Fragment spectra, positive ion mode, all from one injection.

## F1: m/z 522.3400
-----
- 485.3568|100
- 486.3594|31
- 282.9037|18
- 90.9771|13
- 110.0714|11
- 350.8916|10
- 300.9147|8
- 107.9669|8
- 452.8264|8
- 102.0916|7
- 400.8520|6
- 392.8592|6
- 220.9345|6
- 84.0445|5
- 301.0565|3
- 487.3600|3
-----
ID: By mass alone: 110.0714 C5H8N3+, 102.0916 C5H12NO+, 84.0445 C4H6NO+. RT = 8.1 min

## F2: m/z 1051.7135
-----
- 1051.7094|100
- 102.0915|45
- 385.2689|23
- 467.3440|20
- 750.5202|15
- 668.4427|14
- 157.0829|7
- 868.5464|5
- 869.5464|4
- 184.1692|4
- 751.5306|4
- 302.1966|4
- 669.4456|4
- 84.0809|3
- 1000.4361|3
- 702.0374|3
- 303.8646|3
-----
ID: By mass alone: 102.0915 C5H12NO+, 84.0809 C5H10N+. RT = 8.4 min

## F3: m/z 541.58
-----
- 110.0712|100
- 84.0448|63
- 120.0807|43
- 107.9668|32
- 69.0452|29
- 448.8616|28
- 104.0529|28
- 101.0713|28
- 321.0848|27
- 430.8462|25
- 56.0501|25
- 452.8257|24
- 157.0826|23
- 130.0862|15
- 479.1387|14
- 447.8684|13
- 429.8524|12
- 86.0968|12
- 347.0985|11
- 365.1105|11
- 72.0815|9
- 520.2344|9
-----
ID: By mass alone: 120.0807 C8H10N+, 110.0712 C5H8N3+, 101.0713 C4H9N2O+, 84.0448 C4H6NO+, 69.0452 C3H5N2+. RT = 8.4 min

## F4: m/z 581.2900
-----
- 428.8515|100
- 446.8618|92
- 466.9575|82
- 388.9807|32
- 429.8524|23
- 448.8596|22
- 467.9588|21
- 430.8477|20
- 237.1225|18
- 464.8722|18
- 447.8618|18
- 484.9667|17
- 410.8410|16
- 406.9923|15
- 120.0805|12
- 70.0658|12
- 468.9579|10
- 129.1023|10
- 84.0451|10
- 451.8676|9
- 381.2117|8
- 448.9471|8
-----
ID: By mass alone: 120.0805 C8H10N+, 84.0451 C4H6NO+, 70.0658 C4H8N+. RT = 8.4 min

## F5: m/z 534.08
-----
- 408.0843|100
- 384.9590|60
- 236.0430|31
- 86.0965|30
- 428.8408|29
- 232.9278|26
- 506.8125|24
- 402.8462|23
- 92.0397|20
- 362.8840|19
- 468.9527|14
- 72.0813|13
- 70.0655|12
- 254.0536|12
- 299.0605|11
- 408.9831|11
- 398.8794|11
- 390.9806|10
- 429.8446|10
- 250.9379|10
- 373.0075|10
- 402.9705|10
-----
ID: Reads as inorganic or metal-containing ion. Estimated probability 0.65. RT = 8.4 min

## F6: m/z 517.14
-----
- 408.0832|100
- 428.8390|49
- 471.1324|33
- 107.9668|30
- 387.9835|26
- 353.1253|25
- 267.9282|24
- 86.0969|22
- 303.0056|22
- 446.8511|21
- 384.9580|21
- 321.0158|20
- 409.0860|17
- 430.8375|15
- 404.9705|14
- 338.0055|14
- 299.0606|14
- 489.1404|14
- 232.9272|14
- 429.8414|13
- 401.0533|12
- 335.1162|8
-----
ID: By mass alone: 86.0969 C5H12N+. RT = 8.6 min

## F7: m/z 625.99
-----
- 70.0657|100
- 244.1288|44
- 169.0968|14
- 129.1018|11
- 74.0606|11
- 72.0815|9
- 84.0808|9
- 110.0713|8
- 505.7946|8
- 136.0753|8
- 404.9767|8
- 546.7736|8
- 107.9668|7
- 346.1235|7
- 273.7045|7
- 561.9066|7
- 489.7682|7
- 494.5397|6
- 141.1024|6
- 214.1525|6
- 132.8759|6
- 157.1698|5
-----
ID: By mass alone: 110.0713 C5H8N3+, 84.0808 C5H10N+, 74.0606 C3H8NO+, 72.0815 C4H10N+, 70.0657 C4H8N+. RT = 8.6 min

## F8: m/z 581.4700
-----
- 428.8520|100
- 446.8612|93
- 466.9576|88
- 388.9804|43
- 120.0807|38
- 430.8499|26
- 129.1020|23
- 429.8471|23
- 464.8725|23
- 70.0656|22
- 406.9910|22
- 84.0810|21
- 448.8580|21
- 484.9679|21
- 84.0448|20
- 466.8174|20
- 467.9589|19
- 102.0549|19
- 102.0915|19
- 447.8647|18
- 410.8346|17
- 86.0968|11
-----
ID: By mass alone: 120.0807 C8H10N+, 102.0549 C4H8NO2+, 84.0810 C5H10N+, 84.0448 C4H6NO+, 70.0656 C4H8N+. RT = 8.7 min

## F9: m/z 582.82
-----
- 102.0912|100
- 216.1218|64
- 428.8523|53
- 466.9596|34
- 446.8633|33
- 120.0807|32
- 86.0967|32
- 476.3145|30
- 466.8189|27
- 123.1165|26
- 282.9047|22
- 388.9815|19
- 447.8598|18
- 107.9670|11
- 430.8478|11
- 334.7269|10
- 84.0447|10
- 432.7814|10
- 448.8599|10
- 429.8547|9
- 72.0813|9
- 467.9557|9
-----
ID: By mass alone: 123.1165 C9H15+, 120.0807 C8H10N+, 86.0967 C5H12N+, 84.0447 C4H6NO+, 72.0813 C4H10N+. RT = 8.8 min

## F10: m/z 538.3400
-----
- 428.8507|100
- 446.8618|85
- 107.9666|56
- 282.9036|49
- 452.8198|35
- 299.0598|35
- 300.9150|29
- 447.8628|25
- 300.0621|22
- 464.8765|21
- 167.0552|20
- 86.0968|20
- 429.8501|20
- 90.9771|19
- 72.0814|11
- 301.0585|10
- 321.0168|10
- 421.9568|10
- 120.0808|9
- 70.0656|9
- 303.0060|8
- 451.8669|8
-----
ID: By mass alone: 120.0808 C8H10N+, 86.0968 C5H12N+, 72.0814 C4H10N+, 70.0656 C4H8N+. RT = 8.9 min

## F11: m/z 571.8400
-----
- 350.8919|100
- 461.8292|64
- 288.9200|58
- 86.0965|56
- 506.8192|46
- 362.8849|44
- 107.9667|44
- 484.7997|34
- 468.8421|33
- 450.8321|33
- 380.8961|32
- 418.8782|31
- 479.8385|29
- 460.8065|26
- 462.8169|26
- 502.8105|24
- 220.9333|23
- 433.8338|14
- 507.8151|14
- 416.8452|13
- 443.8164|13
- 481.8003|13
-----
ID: Reads as inorganic or metal-containing ion. Estimated probability 0.65. RT = 8.9 min

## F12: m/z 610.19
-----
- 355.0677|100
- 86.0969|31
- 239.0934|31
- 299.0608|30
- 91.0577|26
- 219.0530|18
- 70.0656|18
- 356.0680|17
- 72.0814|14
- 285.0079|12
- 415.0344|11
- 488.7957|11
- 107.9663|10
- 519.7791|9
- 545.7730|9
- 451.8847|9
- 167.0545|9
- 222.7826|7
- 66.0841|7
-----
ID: By mass alone: 86.0969 C5H12N+, 72.0814 C4H10N+, 70.0656 C4H8N+. RT = 8.9 min

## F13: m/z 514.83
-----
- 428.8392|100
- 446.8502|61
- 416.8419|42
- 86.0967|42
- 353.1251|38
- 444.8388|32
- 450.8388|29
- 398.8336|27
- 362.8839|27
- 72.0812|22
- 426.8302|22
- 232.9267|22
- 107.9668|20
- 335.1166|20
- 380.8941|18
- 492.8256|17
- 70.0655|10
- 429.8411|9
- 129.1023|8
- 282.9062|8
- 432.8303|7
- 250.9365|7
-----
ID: Reads as inorganic or metal-containing ion. Estimated probability 0.80. RT = 9.0 min

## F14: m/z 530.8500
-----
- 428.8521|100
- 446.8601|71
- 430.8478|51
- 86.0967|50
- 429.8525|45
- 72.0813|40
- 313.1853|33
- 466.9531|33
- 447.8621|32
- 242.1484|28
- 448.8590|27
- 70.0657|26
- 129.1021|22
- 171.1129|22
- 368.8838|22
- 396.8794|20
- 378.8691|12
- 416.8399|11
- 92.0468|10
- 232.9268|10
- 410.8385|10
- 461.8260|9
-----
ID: Reads as inorganic or metal-containing ion. Estimated probability 0.80. RT = 9.0 min

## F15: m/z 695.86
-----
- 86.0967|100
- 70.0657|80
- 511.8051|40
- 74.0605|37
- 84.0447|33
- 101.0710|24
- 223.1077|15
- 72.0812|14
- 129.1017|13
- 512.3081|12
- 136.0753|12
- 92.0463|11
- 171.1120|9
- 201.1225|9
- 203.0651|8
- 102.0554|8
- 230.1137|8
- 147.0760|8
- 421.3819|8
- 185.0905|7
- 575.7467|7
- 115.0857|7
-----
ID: By mass alone: 101.0710 C4H9N2O+, 86.0967 C5H12N+, 84.0447 C4H6NO+, 74.0605 C3H8NO+, 70.0657 C4H8N+. RT = 9.1 min

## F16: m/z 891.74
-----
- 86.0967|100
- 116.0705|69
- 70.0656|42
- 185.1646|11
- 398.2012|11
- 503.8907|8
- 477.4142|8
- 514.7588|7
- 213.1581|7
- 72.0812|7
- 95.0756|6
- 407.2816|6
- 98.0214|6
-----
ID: By mass alone: 116.0705 C5H10NO2+, 86.0967 C5H12N+, 72.0812 C4H10N+, 70.0656 C4H8N+. RT = 9.1 min

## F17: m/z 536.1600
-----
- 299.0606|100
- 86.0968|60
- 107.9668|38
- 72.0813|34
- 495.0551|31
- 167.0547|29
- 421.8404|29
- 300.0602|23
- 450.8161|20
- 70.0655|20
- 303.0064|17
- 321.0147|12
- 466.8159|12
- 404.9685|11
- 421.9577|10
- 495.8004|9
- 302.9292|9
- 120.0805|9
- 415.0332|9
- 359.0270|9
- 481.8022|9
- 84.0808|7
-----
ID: By mass alone: 120.0805 C8H10N+, 86.0968 C5H12N+, 84.0808 C5H10N+, 72.0813 C4H10N+, 70.0655 C4H8N+. RT = 9.2 min

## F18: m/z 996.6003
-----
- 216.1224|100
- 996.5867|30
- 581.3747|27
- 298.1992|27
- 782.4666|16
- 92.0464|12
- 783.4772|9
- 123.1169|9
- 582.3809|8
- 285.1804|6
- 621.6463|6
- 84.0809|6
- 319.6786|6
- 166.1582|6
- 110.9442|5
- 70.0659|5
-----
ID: By mass alone: 123.1169 C9H15+, 84.0809 C5H10N+. RT = 9.2 min

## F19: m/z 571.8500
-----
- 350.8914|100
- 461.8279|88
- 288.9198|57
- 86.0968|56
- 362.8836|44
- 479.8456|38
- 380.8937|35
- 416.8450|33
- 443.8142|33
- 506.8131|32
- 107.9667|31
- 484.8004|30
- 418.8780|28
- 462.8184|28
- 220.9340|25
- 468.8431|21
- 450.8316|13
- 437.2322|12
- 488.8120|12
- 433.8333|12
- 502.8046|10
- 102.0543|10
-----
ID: Reads as inorganic or metal-containing ion. Estimated probability 0.65. RT = 9.3 min

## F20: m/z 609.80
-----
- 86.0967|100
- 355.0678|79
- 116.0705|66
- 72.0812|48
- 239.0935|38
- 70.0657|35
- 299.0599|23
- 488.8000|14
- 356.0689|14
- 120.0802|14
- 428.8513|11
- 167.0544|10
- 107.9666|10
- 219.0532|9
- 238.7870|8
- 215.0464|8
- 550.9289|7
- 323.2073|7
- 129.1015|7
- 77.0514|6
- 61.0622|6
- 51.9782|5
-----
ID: By mass alone: 116.0705 C5H10NO2+, 86.0967 C5H12N+, 72.0812 C4H10N+, 70.0657 C4H8N+. RT = 9.3 min

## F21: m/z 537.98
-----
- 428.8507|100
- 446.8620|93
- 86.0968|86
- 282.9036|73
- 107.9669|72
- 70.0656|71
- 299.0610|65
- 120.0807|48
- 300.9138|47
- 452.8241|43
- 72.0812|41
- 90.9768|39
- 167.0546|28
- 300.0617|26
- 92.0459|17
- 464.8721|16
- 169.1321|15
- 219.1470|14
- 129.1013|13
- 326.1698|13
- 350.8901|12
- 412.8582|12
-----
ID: By mass alone: 120.0807 C8H10N+, 86.0968 C5H12N+, 72.0812 C4H10N+, 70.0656 C4H8N+. RT = 9.4 min

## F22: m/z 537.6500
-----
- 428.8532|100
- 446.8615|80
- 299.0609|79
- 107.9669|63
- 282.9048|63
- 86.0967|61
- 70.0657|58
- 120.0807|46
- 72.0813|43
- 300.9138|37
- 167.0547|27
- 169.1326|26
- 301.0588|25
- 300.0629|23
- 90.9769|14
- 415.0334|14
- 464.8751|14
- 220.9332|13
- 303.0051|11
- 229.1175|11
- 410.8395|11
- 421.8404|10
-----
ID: By mass alone: 120.0807 C8H10N+, 86.0967 C5H12N+, 72.0813 C4H10N+, 70.0657 C4H8N+. RT = 9.4 min

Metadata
Organism or sample type: Nostoc punctiforme
Mass spectrometer: Q Exactive
Study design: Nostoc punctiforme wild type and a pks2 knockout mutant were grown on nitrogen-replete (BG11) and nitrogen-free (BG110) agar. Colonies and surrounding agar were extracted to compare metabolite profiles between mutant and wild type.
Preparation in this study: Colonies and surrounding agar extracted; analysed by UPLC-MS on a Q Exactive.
Extract: colony and surrounding agar
Genotype: pks2 knockout
Strain: ATCC 29133 (PCC 73102)
Study: Nostoc punctiforme ATCC 29133
Repository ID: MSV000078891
